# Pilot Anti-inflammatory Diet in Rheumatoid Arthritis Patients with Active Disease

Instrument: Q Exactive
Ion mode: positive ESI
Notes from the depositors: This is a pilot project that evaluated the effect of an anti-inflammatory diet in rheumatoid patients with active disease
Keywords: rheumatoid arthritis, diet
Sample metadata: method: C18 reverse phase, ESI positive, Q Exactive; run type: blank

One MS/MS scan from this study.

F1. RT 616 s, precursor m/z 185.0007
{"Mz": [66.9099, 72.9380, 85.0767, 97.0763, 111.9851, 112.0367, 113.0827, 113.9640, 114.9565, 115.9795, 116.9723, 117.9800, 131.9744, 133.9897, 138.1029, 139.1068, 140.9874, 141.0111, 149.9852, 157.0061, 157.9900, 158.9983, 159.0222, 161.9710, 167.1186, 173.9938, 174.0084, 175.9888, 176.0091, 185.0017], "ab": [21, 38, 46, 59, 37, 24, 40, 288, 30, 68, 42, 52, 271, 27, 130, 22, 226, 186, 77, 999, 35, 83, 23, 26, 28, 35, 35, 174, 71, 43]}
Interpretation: Reads as iron adduct ion (FeC5H9N2O2+). Estimated probability 0.92.
